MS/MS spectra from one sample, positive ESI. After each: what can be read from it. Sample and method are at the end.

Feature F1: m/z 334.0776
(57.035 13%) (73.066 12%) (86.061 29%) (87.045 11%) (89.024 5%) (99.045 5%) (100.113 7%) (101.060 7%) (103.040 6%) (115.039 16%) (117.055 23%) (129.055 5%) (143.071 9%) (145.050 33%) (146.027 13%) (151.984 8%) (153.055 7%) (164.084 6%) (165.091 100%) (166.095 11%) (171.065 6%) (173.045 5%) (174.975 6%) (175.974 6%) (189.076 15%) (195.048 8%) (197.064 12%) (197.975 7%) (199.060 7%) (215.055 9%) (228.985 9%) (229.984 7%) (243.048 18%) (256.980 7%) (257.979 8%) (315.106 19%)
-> Small ions: 117.055 C5H9O3+, 115.039 C5H7O3+, 103.040 C4H7O3+, 101.060 C5H9O2+, 100.113 C6H14N+, 89.024 C3H5O3+, 87.045 C4H7O2+, 86.061 C4H8NO+, 73.066 C4H9O+, 57.035 C3H5O+. RT 133 s.

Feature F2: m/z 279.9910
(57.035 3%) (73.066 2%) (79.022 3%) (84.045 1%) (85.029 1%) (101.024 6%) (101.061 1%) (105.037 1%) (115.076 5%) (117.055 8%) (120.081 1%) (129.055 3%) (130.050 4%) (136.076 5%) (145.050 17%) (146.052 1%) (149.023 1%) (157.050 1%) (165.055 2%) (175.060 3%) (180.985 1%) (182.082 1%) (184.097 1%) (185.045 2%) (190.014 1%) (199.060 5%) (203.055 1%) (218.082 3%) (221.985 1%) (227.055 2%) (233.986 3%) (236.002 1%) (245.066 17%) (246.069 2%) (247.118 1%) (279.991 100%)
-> Losses from the precursor: CH2O2 to 233.986. Small ions: 73.066 C4H9O+, 57.035 C3H5O+. RT 135 s.

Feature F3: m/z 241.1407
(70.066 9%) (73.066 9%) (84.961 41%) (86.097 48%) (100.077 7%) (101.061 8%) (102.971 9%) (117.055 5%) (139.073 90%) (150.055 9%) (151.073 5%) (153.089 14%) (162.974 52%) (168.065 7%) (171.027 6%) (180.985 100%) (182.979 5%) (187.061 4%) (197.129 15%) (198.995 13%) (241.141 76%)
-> Small ions: 117.055 C5H9O3+, 101.061 C5H9O2+, 73.066 C4H9O+. RT 135 s.

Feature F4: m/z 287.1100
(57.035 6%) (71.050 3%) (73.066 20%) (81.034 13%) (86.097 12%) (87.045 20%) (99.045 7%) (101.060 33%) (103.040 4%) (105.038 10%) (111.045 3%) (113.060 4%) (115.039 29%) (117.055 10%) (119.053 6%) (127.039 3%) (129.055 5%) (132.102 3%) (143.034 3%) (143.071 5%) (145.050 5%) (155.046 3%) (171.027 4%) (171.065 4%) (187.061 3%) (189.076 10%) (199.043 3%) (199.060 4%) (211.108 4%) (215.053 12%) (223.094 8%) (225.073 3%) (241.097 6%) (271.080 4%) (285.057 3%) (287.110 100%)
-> Losses from the precursor: CH2O2 + H2O to 223.094. Small ions: 155.046 C6H7N2O3+, 129.055 C6H9O3+, 117.055 C5H9O3+, 115.039 C5H7O3+, 113.060 C6H9O2+, 111.045 C6H7O2+, 103.040 C4H7O3+, 101.060 C5H9O2+, 99.045 C5H7O2+, 87.045 C4H7O2+, 86.097 C5H12N+, 81.034 C5H5O+, 73.066 C4H9O+, 71.050 C4H7O+, 57.035 C3H5O+. RT 135 s.

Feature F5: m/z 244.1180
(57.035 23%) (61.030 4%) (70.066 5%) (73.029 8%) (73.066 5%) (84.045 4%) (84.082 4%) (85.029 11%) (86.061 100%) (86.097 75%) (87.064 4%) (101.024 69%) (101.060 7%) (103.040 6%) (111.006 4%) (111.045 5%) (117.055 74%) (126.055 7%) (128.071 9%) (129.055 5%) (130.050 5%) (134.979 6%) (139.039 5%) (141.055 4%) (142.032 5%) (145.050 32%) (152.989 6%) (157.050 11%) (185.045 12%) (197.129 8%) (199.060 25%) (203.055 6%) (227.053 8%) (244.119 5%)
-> Tentative composition C11H18NO5+. Confidence 0.72. RT 136 s.
Annotated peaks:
57.035: C3H5O+ loss of C8H13NO4
61.030: C2H5O2+ loss of C9H13NO3
70.066: C4H8N+ loss of C7H10O5
73.029: C3H5O2+ loss of C8H13NO3
73.066: C4H9O+ loss of C7H9NO4
84.045: C4H6NO+ loss of C7H12O4
84.082: C5H10N+ loss of C6H8O5
85.029: C4H5O2+ loss of C7H13NO3
86.061: C4H8NO+ loss of C7H10O4
86.097: C5H12N+ loss of C6H6O5
101.024: C4H5O3+ loss of C7H13NO2
101.060: C5H9O2+ loss of C6H9NO3
103.040: C4H7O3+ loss of C7H11NO2
111.045: C6H7O2+ loss of C5H11NO3
117.055: C5H9O3+ loss of C6H9NO2
126.055: C6H8NO2+ loss of C5H10O3
128.071: C6H10NO2+ loss of C5H8O3
129.055: C6H9O3+ loss of C5H9NO2
130.050: C5H8NO3+ loss of C6H10O2
139.039: C7H7O3+ loss of C4H11NO2
141.055: C7H9O3+ loss of C4H9NO2
145.050: C6H9O4+ loss of C5H9NO
157.050: C7H9O4+ loss of C4H9NO
185.045: C8H9O5+ loss of C3H9N
199.060: C9H11O5+ loss of C2H7N
244.119: C11H18NO5+ (precursor)

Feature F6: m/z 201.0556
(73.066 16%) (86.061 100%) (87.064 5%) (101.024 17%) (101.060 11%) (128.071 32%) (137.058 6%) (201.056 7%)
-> Tentative composition C12H9O3+. May be an in-source fragment. Some main peaks are unassigned, so the spectrum may be mixed. RT 137 s.

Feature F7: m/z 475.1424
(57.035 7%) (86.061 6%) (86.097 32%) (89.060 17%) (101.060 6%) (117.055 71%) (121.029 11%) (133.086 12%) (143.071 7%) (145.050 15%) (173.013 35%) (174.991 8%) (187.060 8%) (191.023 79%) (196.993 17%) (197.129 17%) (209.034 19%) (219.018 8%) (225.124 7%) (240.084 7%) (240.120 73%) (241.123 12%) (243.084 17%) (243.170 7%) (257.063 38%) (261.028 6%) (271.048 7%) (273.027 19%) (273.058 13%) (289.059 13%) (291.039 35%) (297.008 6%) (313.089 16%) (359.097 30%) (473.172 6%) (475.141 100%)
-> Small ions: 117.055 C5H9O3+, 101.060 C5H9O2+, 89.060 C4H9O2+, 86.097 C5H12N+, 86.061 C4H8NO+. RT 138 s.

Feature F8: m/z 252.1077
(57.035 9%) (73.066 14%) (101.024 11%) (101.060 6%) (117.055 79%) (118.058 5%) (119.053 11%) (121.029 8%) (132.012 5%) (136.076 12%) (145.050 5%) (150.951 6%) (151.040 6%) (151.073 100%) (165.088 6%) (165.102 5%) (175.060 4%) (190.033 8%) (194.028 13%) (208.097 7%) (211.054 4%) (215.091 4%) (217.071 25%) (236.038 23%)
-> Losses from the precursor: H2O + NH3 to 217.071. Small ions: 117.055 C5H9O3+, 101.060 C5H9O2+, 101.024 C4H5O3+, 73.066 C4H9O+, 57.035 C3H5O+. RT 140 s.

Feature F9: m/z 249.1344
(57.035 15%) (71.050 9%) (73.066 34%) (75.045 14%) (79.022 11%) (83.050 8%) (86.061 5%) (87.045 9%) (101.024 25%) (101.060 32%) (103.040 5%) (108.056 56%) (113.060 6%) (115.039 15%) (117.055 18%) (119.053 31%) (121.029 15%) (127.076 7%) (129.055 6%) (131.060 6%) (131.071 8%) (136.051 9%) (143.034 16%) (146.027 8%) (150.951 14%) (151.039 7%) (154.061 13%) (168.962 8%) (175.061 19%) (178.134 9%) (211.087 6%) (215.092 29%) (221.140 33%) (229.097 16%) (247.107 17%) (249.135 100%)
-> Losses from the precursor: CO to 221.140. Small ions: 154.061 C6H8N3O2+, 131.060 C8H7N2+, 129.055 C6H9O3+, 117.055 C5H9O3+, 115.039 C5H7O3+, 103.040 C4H7O3+, 101.060 C5H9O2+, 101.024 C4H5O3+, 87.045 C4H7O2+, 86.061 C4H8NO+, 83.050 C5H7O+, 75.045 C3H7O2+, 73.066 C4H9O+, 71.050 C4H7O+, 57.035 C3H5O+. RT 141 s.

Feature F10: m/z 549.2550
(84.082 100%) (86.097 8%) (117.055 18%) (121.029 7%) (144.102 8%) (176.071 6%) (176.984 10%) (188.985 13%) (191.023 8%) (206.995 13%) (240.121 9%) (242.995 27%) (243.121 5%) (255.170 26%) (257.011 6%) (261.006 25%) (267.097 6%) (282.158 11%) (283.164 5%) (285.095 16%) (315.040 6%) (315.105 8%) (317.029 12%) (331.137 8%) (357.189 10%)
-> Small ions: 117.055 C5H9O3+, 86.097 C5H12N+, 84.082 C5H10N+. RT 141 s.

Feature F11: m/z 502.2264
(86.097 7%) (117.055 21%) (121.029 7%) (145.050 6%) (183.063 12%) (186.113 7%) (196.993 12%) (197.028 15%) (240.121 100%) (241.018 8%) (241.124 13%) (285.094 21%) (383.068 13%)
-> Small ions: 117.055 C5H9O3+, 86.097 C5H12N+. RT 142 s.

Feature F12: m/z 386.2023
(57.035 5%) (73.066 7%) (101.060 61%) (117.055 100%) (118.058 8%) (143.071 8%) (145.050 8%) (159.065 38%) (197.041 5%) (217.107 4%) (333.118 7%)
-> Tentative composition C15H32NO10+. Confidence 0.53. RT 143 s.
Annotated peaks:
57.035: C3H5O+
73.066: C4H9O+
101.060: C5H9O2+
117.055: C5H9O3+
145.050: C6H9O4+
159.065: C7H11O4+

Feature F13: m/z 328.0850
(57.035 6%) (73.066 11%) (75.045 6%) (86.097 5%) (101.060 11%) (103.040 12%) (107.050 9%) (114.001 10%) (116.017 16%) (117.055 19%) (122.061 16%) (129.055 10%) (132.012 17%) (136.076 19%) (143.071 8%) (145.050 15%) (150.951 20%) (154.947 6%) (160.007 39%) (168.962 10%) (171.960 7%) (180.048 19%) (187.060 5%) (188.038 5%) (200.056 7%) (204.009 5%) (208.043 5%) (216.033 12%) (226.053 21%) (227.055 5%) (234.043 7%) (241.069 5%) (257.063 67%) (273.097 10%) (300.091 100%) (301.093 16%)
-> Losses from the precursor: CO to 300.091. Small ions: 129.055 C6H9O3+, 122.061 C7H8NO+, 117.055 C5H9O3+, 107.050 C7H7O+, 103.040 C4H7O3+, 101.060 C5H9O2+, 86.097 C5H12N+, 75.045 C3H7O2+, 73.066 C4H9O+, 57.035 C3H5O+. RT 148 s.

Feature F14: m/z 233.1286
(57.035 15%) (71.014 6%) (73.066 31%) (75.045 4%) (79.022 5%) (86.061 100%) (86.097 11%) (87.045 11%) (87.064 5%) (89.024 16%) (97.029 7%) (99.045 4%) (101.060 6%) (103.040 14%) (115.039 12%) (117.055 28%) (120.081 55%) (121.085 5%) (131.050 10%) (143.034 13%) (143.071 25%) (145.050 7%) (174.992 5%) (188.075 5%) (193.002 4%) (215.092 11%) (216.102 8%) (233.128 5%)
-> Ion C13H17N2O2+, likely [M+H]+ of C13H16N2O2; structure open. Confidence 0.83. RT 149 s.
Chance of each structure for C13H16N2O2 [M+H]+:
NC(Cc1ccccc1)C(=O)N1CCCC1=O (in silico) 8%
3-benzyl-1,6-dimethylpiperazine-2,5-dione, CC1C(=O)NC(Cc2ccccc2)C(=O)N1C 3%
not listed 89%
Annotated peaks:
57.035: C3H5O+ loss of C10H12N2O
71.014: C3H3O2+ loss of C10H14N2
73.066: C4H9O+ loss of C9H8N2O
75.045: C3H7O2+ loss of C10H10N2
86.061: C4H8NO+ loss of C9H9NO
86.097: C5H12N+ loss of C8H5NO2
87.045: C4H7O2+ loss of C9H10N2
97.029: C5H5O2+ loss of C8H12N2
99.045: C5H7O2+ loss of C8H10N2
101.060: C5H9O2+ loss of C8H8N2
120.081: C8H10N+ loss of C5H7NO2
131.050: C9H7O+ loss of C4H10N2O
216.102: C13H14NO2+ loss of NH3
233.128: C13H17N2O2+ (precursor)

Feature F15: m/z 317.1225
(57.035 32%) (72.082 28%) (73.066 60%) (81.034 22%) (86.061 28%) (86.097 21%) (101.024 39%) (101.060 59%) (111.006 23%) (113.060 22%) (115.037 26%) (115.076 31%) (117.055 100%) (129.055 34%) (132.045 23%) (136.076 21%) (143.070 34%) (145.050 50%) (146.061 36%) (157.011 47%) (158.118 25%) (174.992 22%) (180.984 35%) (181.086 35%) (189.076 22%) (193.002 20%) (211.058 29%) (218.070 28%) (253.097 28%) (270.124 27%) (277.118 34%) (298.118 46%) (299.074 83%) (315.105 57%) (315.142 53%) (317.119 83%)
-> Small ions: 117.055 C5H9O3+, 113.060 C6H9O2+, 101.060 C5H9O2+, 101.024 C4H5O3+, 86.097 C5H12N+, 86.061 C4H8NO+, 81.034 C5H5O+, 73.066 C4H9O+, 72.082 C4H10N+, 57.035 C3H5O+. RT 154 s.

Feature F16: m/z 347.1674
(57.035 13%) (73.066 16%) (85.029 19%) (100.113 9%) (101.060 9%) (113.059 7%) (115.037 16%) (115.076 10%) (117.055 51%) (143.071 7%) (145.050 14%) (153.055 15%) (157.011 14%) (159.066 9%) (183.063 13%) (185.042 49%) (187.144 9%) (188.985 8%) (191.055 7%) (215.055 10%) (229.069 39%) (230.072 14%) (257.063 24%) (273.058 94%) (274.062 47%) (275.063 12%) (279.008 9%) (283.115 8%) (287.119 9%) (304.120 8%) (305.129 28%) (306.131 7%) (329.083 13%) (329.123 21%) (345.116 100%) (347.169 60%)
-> Small ions: 117.055 C5H9O3+, 101.060 C5H9O2+, 100.113 C6H14N+, 85.029 C4H5O2+, 73.066 C4H9O+, 57.035 C3H5O+. RT 154 s.

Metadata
Organism or sample type: Fusarium fujikuroi
Acquired on: Q Exactive
Material: culture extract
Medium: high-nitrogen ICI medium (60 mM NH4NO3)
Treatment: unconditioned medium control
Title: Fusarium
